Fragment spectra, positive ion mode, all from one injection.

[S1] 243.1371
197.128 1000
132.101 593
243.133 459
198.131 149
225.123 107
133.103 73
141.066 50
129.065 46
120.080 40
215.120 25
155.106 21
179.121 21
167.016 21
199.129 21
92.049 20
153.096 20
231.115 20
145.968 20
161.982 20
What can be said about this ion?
Ion C11H19N2O4+, likely [M+H]+ of C11H18N2O4; structure open. Likely class: Carboxylic acids and derivatives. tR 178 s.
Peaks:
- 243.133 = C11H19N2O4+ precursor
- 225.123 = C11H17N2O3+ loss of H2O
- 197.128 = C10H17N2O2+ loss of CH2O2
- 141.066 = C6H9N2O2+
- 132.101 = C6H14NO2+
- 129.065 = C5H9N2O2+
Chance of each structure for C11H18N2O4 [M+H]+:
- Pyroglutamylleucine, CC(C)CC(NC(=O)C1CCC(=O)N1)C(=O)O, p=35%
- 2-[(5-oxopyrrolidine-2-carbonyl)amino]hexanoic acid, CCCCC(NC(=O)C1CCC(=O)N1)C(=O)O, p=6%
- PyroglutamylIsoleucine, CCC(C)C(NC(=O)C1CCC(=O)N1)C(=O)O, p=5%
- something else, p=54%

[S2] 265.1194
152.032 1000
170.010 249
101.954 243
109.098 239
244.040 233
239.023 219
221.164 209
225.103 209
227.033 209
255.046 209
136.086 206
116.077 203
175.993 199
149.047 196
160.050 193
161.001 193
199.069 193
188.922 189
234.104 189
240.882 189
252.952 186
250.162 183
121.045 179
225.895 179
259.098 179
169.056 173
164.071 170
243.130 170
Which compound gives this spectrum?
The ion is C11H18N2NaO4+. This ion alone may not settle the call. tR 178 s.

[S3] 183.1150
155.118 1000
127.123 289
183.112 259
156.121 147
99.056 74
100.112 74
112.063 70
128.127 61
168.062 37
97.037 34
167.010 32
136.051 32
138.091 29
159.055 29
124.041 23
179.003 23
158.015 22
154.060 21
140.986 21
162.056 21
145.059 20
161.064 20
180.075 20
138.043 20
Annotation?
Ion C9H15N2O2+, likely [M+H]+ of C9H14N2O2; structure open. tR 179 s.
Peaks:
- 183.112 = C9H15N2O2+ precursor
- 155.118 = C8H15N2O+ loss of CO
- 127.123 = C7H15N2+ loss of C2O2
- 100.112 = C6H14N+ loss of C3HNO2
- 99.056 = C4H7N2O+ loss of C5H8O

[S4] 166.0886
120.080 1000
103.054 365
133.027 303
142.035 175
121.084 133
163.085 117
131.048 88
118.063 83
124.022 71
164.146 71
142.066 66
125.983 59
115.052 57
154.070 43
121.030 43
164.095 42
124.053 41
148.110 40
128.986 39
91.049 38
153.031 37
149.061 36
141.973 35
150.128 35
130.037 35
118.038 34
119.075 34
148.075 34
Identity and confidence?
Ion C9H12NO2+, likely [M+H]+ of C9H11NO2; structure open. tR 182 s.
Peaks:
- 131.048 = C9H7O+ loss of H2O + NH3
- 120.080 = C8H10N+ loss of CH2O2
- 118.063 = C8H8N+ loss of CH4O2
- 103.054 = C8H7+ loss of CH5NO2

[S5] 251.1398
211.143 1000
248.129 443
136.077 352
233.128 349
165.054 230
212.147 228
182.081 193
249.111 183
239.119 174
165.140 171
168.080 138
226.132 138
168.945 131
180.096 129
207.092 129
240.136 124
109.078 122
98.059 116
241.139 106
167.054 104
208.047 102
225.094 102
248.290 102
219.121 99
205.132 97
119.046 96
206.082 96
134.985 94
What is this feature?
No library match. No formula scored well. Mass differences fit H2O to 233.128, C3H2O3 to 165.140. Small ions: 165.140 C10H17N2+. tR 202 s.

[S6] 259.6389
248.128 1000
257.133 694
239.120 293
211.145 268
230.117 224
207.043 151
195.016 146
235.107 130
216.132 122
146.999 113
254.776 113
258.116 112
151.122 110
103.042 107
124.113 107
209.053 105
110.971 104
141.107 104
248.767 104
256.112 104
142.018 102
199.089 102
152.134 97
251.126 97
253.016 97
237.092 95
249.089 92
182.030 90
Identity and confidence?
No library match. No formula scored well. tR 203 s.

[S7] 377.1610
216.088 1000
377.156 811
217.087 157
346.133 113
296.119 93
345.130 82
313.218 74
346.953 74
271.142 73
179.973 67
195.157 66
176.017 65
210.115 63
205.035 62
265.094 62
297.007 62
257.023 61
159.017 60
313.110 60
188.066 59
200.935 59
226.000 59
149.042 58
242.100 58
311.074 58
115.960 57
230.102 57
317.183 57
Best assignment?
[M+H]+ of C16H20N6O5; best candidate, uncertain: COC(=O)NC(CCc1c(C)nc2n(C)c3nc[nH]c3c(=O)n12)C(=O)OC. This scan alone may not settle the call. tR 209 s.
Peaks:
- 377.156 = C16H21N6O5+ precursor
- 345.130 = C15H17N6O4+ loss of CH4O
- 265.094 = C11H13N4O4+
- 205.035 = C8H5N4O3+
- 188.066 = C6H10N3O4+
Chance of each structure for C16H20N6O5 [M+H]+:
- COC(=O)NC(CCc1c(C)nc2n(C)c3nc[nH]c3c(=O)n12)C(=O)OC, p=62%
- something else, p=38%

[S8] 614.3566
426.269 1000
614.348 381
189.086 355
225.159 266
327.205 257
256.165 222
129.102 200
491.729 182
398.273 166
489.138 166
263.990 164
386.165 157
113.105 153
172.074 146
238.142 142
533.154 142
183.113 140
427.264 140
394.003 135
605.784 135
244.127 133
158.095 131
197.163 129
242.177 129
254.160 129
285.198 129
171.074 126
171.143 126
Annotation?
Ion C27H48N7O9+, likely [M+H]+ of C27H47N7O9; structure open. This scan alone may not settle the call. tR 213 s.
Peaks:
- 614.348 = C27H48N7O9+ precursor
- 285.198 = C18H25N2O+
- 256.165 = C12H22N3O3+
- 225.159 = C12H21N2O2+
- 183.113 = C9H15N2O2+
- 158.095 = C11H12N+
- 129.102 = C6H13N2O+

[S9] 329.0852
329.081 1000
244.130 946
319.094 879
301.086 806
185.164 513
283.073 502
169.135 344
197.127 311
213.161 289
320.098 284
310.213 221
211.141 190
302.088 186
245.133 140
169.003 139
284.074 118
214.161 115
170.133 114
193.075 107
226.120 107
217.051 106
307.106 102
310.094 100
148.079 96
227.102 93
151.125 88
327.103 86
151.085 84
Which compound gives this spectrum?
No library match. No formula scored well. Mass differences fit CO to 301.086. Small ions: 151.125 C9H15N2+. tR 216 s.

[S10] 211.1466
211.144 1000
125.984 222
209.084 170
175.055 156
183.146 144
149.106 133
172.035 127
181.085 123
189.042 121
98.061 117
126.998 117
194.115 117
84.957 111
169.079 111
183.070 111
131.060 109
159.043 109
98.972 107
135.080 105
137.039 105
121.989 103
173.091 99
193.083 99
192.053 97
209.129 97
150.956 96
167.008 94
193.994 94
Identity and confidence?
Best ion formula, uncertain: C11H19N2O2+. This scan alone may not settle the call. Much of the strong signal is not assigned to this ion. tR 220 s.

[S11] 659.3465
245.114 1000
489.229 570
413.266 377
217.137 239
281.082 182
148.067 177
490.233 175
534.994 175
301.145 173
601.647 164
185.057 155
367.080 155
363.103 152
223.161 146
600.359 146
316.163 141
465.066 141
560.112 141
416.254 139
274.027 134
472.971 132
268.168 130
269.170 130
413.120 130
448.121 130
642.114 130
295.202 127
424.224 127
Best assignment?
[M+H]+ of C32H46N6O9; a weak lead is CC(NC(=O)C(N)C(C)C)C(=O)N1CCCC1C(=O)NC(Cc1ccccc1)C(=O)N1CCCC1C(=O)NC(CCC(=O)O)C(=O)O or something close to it. Likely class: Carboxylic acids and derivatives. This scan alone may not settle the call. tR 231 s.
Chance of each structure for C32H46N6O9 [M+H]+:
- CC(NC(=O)C(N)C(C)C)C(=O)N1CCCC1C(=O)NC(Cc1ccccc1)C(=O)N1CCCC1C(=O)NC(CCC(=O)O)C(=O)O, p=59%
- something else, p=41%

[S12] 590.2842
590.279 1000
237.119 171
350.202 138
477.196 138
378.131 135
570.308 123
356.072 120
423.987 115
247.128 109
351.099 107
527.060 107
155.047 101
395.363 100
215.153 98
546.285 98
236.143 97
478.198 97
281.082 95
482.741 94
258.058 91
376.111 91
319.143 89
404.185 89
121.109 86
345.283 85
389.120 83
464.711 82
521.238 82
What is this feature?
Best ion formula, uncertain: C26H41N5NaO9+. This ion alone may not settle the call. tR 247 s.
Peaks:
- 590.279 = C26H41N5NaO9+ precursor
- 546.285 = C25H41N5NaO7+ loss of CO2
- 378.131 = C17H20N3O7+

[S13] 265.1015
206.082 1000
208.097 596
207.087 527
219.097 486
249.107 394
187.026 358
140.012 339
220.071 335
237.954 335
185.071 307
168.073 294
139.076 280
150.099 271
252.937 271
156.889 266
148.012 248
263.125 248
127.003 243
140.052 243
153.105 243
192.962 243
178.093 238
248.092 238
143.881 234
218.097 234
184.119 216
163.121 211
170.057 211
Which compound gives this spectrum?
The ion is C16H13N2O2+. This scan alone may not settle the call. Much of the strong signal is not assigned to this ion. tR 254 s.

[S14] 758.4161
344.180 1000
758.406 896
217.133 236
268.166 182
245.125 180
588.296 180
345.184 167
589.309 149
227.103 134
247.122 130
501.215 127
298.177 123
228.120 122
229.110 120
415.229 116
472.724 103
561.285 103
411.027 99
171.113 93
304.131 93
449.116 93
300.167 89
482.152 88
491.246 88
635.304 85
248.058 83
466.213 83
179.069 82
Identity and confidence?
Ion C37H56N7O10+, likely [M+H]+ of C37H55N7O10; structure open. This scan alone may not settle the call. tR 271 s.
Peaks:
- 758.406 = C37H56N7O10+ precursor
- 449.116 = C20H21N2O10+
- 247.122 = C17H15N2+
- 245.125 = C9H17N4O4+
- 229.110 = C12H13N4O+
- 217.133 = C13H17N2O+
- 179.069 = C10H11O3+
- 171.113 = C8H15N2O2+
Chance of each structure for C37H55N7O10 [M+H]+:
- CC(NC(=O)C(N)C(C)C)C(=O)N1CCCC1C(=O)NC(Cc1ccccc1)C(=O)N1CCCC1C(=O)NC(CCC(=O)O)C(=O)NC(C(=O)O)C(C)C (in silico), p=14%
- something else, p=86%

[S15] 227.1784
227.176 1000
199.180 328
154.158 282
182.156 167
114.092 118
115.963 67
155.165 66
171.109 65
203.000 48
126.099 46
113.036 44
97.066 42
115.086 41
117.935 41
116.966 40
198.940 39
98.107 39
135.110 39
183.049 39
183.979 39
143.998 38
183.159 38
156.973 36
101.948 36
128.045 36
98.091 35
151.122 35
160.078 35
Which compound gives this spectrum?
Ion C12H23N2O2+, likely [M+H]+ of C12H22N2O2; structure open. Likely class: Carboxylic acids and derivatives. This scan alone may not settle the call. tR 279 s.
Peaks:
- 227.176 = C12H23N2O2+ precursor
- 199.180 = C11H23N2O+ loss of CO
- 182.156 = C11H20NO+ loss of CH3NO
- 154.158 = C10H20N+ loss of C2H3NO2
- 151.122 = C9H15N2+ loss of C3H8O2
- 115.086 = C5H11N2O+
- 114.092 = C6H12NO+
- 97.066 = C6H9O+
Chance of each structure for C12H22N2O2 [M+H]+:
- Cyclo(L-leucyl-leucyl), CC(C)CC1NC(=O)C(CC(C)C)NC1=O, p=44%
- Cyclo-(Leu-Ile), CCC(C)C1N=C(O)C(CC(C)C)N=C1O, p=5%
- cyclo(L-isoleucyl-isoleucyl), CCC(C)C1NC(=O)C(C(C)CC)NC1=O, p=4%
- something else, p=47%

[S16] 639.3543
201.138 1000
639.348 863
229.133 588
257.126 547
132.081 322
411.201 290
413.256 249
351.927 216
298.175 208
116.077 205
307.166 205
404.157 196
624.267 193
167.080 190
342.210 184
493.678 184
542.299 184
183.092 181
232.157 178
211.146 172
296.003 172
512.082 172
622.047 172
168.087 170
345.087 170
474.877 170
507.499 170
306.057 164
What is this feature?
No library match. No formula scored well. tR 284 s.

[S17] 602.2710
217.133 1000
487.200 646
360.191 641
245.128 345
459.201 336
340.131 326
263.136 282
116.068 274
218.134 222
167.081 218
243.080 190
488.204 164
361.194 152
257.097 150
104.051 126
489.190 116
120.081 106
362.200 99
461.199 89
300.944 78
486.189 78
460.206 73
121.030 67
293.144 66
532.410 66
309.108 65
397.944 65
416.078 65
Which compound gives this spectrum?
Ion C29H40N5O7S+, likely [M+H]+ of C29H39N5O7S; structure open. Likely class: Polypeptides. This scan alone may not settle the call. tR 297 s.
Peaks:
- 416.078 = C20H18NO7S+
- 245.128 = C14H17N2O2+
- 217.133 = C13H17N2O+
- 167.081 = C8H11N2O2+
- 120.081 = C8H10N+
Chance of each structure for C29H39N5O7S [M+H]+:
- CSCCC(NC(=O)C1CCC(=O)N1)C(=O)N1CCCC1C(=O)NC(Cc1ccccc1)C(=O)N1CCCC1C(=O)O (in silico), p=19%
- something else, p=81%

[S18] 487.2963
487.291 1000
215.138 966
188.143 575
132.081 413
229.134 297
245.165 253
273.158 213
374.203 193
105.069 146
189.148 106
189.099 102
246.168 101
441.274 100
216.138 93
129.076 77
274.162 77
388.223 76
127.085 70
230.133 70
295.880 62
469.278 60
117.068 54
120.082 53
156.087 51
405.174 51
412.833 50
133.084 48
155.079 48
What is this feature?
Ion C26H39N4O5+, likely [M+H]+ of C26H38N4O5; structure open. tR 318 s.
Peaks:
- 487.291 = C26H39N4O5+ precursor
- 469.278 = C26H37N4O4+ loss of H2O
- 388.223 = C21H30N3O4+ loss of C5H9NO
- 374.203 = C20H28N3O4+
- 245.165 = C15H21N2O+
- 229.134 = C14H17N2O+
- 216.138 = C14H18NO+
- 215.138 = C10H19N2O3+
- 188.143 = C13H18N+
- 155.079 = C7H11N2O2+
- 132.081 = C9H10N+
- 129.076 = C4H9N4O+
- 127.085 = C6H11N2O+
- 120.082 = C8H10N+
- 117.068 = C9H9+
- 105.069 = C8H9+

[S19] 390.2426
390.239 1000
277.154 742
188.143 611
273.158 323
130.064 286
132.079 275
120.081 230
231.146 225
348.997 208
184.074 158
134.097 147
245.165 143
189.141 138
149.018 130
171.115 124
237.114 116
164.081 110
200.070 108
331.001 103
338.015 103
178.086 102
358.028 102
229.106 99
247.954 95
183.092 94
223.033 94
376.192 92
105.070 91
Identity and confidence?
Best ion formula, uncertain: C21H32N3O4+. This scan alone may not settle the call. tR 319 s.
Peaks:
- 390.239 = C21H32N3O4+ precursor
- 277.154 = C15H21N2O3+
- 273.158 = C16H21N2O2+
- 245.165 = C15H21N2O+
- 237.114 = C13H17O4+
- 200.070 = C12H10NO2+
- 188.143 = C13H18N+
- 184.074 = C12H10NO+
- 183.092 = C12H11N2+
- 178.086 = C10H12NO2+
- 171.115 = C13H15+
- 164.081 = C8H10N3O+
- 134.097 = C9H12N+
- 132.079 = C9H10N+
- 130.064 = C9H8N+
- 120.081 = C8H10N+
- 105.070 = C8H9+

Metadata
Organism: Streptococcus vestibularis
Mass spectrometer: maXis
Material: biofilm extract
Title: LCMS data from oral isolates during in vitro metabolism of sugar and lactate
Keywords: oral bacteria
Accession: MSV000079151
